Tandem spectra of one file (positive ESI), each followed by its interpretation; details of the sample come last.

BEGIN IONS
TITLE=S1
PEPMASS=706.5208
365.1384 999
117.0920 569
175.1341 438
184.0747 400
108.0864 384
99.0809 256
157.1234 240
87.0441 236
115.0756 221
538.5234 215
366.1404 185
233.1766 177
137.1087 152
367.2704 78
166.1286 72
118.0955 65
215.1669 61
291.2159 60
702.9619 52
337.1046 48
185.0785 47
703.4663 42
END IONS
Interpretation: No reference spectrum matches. No confident formula. Fragments with one fitting formula: 137.1087 C8H13N2+, 87.0441 C4H7O2+. RT 9.2 min.

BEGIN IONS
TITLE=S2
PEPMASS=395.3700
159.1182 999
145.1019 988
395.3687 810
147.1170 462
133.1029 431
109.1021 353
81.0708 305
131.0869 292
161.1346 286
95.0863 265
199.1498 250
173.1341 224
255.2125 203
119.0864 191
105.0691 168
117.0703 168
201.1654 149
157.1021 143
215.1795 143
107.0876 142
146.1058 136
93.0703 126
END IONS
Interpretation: C29H47+; most likely C29H50O2 as [M+H-2H2O]+. No structure assigned. Class: Steroids and steroid derivatives. (p = 0.90). RT 9.2 min.
Peaks:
  81.0708 C6H9+
  93.0703 C7H9+
  95.0863 C7H11+
  105.0691 C8H9+
  107.0876 C8H11+
  109.1021 C8H13+
  117.0703 C9H9+
  119.0864 C9H11+
  131.0869 C10H11+
  133.1029 C10H13+
  145.1019 C11H13+
  147.1170 C11H15+
  157.1021 C12H13+
  159.1182 C12H15+
  161.1346 C12H17+
  173.1341 C13H17+
  199.1498 C15H19+ (C14H28 lost)
  201.1654 C15H21+ (C14H26 lost)
  215.1795 C16H23+ (C13H24 lost)
  255.2125 C19H27+ (C10H20 lost)
  395.3687 precursor

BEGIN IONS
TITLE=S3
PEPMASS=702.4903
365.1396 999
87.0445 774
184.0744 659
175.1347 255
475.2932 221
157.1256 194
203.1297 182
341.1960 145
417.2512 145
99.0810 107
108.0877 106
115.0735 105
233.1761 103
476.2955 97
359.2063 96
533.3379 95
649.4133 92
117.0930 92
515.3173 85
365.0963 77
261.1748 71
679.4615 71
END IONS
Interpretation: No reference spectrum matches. No confident formula. Fragments with one fitting formula: 117.0930 C6H13O2+, 87.0445 C4H7O2+. RT 9.4 min.

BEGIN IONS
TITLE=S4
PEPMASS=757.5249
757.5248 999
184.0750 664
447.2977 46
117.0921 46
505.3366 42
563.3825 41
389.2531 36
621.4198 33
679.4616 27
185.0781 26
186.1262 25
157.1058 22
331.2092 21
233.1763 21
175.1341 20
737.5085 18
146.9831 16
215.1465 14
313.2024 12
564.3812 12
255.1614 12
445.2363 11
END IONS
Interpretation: Best ion formula, uncertain: C42H75N2NaO6P+. This ion alone may not settle the call. (p = 0.80). RT 9.4 min.
Peaks:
  117.0921 C6H13O2+
  757.5248 precursor

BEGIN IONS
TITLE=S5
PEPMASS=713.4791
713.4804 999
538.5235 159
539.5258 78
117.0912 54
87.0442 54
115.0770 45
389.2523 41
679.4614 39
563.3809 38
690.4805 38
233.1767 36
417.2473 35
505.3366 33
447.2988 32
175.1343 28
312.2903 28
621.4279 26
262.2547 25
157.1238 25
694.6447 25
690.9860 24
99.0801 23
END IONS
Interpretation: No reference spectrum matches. No confident formula. Fragments with one fitting formula: 87.0442 C4H7O2+. RT 9.4 min.

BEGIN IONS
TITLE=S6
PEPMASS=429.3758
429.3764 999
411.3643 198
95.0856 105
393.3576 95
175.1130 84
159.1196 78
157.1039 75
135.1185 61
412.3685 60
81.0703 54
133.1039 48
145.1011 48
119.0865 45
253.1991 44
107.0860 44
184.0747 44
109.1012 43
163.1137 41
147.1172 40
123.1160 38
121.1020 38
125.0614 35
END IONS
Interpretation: Tentatively CCC(CCC(C)C1CCC2C3C(=O)C=C4CC(O)CCC4(C)C3CCC12C)C(C)C or a related isomer (C29H48O2, [M+H]+). Class: Steroids and steroid derivatives. (p = 0.51). RT 9.4 min.
Ranked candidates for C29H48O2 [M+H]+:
  CCC(CCC(C)C1CCC2C3C(=O)C=C4CC(O)CCC4(C)C3CCC12C)C(C)C, p=34%
  CCC(CCC(C)C1CCC2C3C(C=O)=C4CC(O)CCC4(C)C3CCC12C)C(C)C, p=8%
  Stigmastane-3,6-dione, CCC(CCC(C)C1CCC2C3CC(=O)C4CC(=O)CCC4(C)C3CCC12C)C(C)C, p=4%
  not listed, p=54%
Peaks:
  81.0703 C6H9+
  95.0856 C7H11+
  107.0860 C8H11+
  109.1012 C8H13+
  119.0865 C9H11+
  121.1020 C9H13+
  123.1160 C9H15+
  125.0614 C7H9O2+
  135.1185 C10H15+
  145.1011 C11H13+
  147.1172 C11H15+
  163.1137 C11H15O+
  175.1130 C12H15O+
  411.3643 C29H47O+ (H2O lost)
  429.3764 precursor

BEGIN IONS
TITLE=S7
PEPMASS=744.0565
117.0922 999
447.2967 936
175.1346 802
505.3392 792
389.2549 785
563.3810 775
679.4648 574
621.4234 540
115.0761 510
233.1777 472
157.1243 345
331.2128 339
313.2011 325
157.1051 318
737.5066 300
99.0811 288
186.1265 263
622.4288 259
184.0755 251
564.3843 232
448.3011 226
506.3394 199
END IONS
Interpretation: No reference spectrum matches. No confident formula. Fragments with one fitting formula: 157.1243 C9H17O2+. RT 9.4 min.

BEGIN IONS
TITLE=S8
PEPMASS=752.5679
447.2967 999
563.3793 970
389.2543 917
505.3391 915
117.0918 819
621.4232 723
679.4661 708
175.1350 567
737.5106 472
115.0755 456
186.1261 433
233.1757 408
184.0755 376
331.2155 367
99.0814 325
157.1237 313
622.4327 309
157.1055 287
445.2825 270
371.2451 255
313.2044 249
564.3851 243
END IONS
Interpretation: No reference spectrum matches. Ranked ion formulas (unconfirmed): C43H78NO9+ 0.18. RT 9.5 min.

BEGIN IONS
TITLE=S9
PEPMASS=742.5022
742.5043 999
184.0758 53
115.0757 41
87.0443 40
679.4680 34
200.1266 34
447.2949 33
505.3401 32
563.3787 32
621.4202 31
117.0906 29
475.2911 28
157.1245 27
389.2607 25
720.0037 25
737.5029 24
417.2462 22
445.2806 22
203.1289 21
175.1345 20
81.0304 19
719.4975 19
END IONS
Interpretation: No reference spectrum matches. No confident formula. Fragments with one fitting formula: 157.1245 C9H17O2+, 87.0443 C4H7O2+. RT 9.5 min.

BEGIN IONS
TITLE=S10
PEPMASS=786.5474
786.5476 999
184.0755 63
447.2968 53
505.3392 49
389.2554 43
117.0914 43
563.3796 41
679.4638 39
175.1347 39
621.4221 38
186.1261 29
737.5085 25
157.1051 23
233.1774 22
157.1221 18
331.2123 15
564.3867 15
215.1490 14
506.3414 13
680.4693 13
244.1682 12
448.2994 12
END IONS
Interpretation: Best ion formula, uncertain: C44H78NNaO7P+. This ion alone may not settle the call. (p = 0.75). RT 9.6 min.
Peaks:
  117.0914 C6H13O2+
  157.1221 C9H17O2+
  175.1347 C9H19O3+
  786.5476 precursor

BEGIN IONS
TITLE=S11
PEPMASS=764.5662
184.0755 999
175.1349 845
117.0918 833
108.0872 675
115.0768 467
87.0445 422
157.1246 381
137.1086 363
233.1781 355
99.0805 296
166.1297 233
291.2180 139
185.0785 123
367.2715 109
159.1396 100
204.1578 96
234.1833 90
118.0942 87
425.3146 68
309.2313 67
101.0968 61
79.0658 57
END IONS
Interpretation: A weak lead: PC O-36:6, C44H78NO7P, [M+H]+. A better scan would help confirm this. (p = 0.59). RT 9.6 min.
Peaks:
  87.0445 C4H7O2+
  99.0805 C6H11O+
  101.0968 C6H13O+
  115.0768 C6H11O2+
  117.0918 C6H13O2+
  159.1396 C9H19O2+
  175.1349 C9H19O3+
  204.1578 C10H22NO3+

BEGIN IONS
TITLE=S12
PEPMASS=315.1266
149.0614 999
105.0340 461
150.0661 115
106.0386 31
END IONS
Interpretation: Likely Diethylene glycol dibenzoate, O=C(OCCOCCOC(=O)c1ccccc1)c1ccccc1 or a close isomer (C18H18O5, [M+H]+). (p = 0.89). RT 9.6 min.
Ranked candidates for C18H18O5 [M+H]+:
  Diethylene glycol dibenzoate, O=C(OCCOCCOC(=O)c1ccccc1)c1ccccc1, p=45%
  not listed, p=55%
Peaks:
  105.0340 C7H5O+
  149.0614 C9H9O2+ (C9H10O3 lost)

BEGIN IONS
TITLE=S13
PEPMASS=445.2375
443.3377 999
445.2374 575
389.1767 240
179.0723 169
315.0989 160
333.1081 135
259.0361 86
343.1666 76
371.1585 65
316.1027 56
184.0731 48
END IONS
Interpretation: Best ion formula, uncertain: C20H39NaO7P+. RT 9.7 min.

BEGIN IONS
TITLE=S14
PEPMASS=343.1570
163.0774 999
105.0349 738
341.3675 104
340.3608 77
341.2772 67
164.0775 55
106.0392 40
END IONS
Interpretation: [M+H]+ of C20H22O5; best candidate, uncertain: Di(propylene glycol) dibenzoate, CC(COCC(C)OC(=O)c1ccccc1)OC(=O)c1ccccc1. Class: Benzene and substituted derivatives. (p = 0.60). RT 9.7 min.
Ranked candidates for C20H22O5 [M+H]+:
  Di(propylene glycol) dibenzoate, CC(COCC(C)OC(=O)c1ccccc1)OC(=O)c1ccccc1, p=60%
  2-(2-benzoyloxypropoxy)propyl benzoate, CC(COC(=O)c1ccccc1)OCC(C)OC(=O)c1ccccc1, p=11%
  3-(3-benzoyloxypropoxy)propyl benzoate, O=C(OCCCOCCCOC(=O)c1ccccc1)c1ccccc1, p=10%
  2-(1-benzoyloxypropan-2-yloxy)propyl benzoate, CC(COC(=O)c1ccccc1)OC(C)COC(=O)c1ccccc1, p=9%
  not listed, p=10%
Peaks:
  105.0349 C7H5O+
  163.0774 C10H11O2+ (C10H12O3 lost)

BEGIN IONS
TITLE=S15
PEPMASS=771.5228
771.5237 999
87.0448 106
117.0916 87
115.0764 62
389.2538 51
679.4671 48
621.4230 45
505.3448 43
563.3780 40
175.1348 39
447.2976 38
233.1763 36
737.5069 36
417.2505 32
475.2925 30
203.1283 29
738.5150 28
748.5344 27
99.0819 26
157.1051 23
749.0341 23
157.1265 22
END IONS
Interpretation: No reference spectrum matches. No confident formula. Fragments with one fitting formula: 87.0448 C4H7O2+. RT 9.7 min.

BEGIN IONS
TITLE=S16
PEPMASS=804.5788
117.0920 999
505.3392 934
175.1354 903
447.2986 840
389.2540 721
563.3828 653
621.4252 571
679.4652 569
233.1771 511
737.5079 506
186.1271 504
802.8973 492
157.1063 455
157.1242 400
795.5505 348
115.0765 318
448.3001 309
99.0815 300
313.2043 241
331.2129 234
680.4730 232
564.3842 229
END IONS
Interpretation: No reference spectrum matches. No confident formula. Fragments with one fitting formula: 157.1242 C9H17O2+. RT 9.8 min.

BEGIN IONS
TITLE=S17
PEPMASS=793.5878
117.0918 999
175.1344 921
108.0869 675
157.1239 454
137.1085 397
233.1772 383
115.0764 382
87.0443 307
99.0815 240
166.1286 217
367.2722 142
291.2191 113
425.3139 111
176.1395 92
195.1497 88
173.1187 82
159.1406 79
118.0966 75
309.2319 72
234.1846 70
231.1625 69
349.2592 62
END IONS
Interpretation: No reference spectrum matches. No confident formula. Fragments with one fitting formula: 137.1085 C8H13N2+, 87.0443 C4H7O2+. RT 9.8 min.

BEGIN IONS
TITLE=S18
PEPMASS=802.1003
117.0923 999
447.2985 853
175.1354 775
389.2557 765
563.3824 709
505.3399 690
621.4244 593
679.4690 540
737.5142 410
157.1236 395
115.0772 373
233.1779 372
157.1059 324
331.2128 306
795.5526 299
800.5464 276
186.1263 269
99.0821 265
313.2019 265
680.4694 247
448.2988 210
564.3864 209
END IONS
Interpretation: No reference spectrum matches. No confident formula. Fragments with one fitting formula: 115.0772 C6H11O2+. RT 9.9 min.

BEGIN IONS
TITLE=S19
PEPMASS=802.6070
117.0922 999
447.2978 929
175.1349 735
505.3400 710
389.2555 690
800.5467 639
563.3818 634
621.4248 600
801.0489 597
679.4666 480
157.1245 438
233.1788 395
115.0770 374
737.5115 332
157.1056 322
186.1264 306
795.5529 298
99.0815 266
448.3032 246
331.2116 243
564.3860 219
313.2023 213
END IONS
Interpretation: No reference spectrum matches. No confident formula. Fragments with one fitting formula: 157.1245 C9H17O2+. RT 9.9 min.

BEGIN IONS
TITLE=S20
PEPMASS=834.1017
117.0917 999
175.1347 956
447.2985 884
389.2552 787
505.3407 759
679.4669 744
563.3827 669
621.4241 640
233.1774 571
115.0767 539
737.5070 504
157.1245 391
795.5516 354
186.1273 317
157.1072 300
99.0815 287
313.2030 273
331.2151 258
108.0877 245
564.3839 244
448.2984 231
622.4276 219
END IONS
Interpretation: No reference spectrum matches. No confident formula. Fragments with one fitting formula: 157.1245 C9H17O2+. RT 10.0 min.

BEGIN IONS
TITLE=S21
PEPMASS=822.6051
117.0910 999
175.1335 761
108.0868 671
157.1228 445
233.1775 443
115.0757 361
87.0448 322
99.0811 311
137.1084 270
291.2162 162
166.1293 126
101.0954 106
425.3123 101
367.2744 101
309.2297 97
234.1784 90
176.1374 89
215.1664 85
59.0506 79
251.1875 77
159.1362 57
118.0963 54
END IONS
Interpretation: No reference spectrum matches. No confident formula. Fragments with one fitting formula: 137.1084 C8H13N2+, 87.0448 C4H7O2+, 59.0506 C3H7O+. RT 10.1 min.

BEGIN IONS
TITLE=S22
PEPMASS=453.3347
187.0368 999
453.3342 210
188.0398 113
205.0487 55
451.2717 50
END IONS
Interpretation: Best ion formula, uncertain: C28H46NaO3+. (p = 0.58). RT 10.1 min.
Ranked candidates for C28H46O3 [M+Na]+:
  Cc1c(O)cc2c(c1C=O)OC(C)(CCCC(C)CCCC(C)CCCC(C)C)CC2, p=11%
  Cc1cc(O)c(C=O)c2c1OC(C)(CCCC(C)CCCC(C)CCCC(C)C)CC2, p=10%
  CC(=O)c1c(O)ccc2c1OC(C)(CCCC(C)CCCC(C)CCCC(C)C)CC2, p=6%
  CC(=O)c1cc2c(cc1O)OC(C)(CCCC(C)CCCC(C)CCCC(C)C)CC2, p=4%
  not listed, p=69%
Peaks:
  187.0368 C9H8NaO3+
  453.3342 precursor

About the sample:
Organism: Homo sapiens
Acquired on: maXis
Preparation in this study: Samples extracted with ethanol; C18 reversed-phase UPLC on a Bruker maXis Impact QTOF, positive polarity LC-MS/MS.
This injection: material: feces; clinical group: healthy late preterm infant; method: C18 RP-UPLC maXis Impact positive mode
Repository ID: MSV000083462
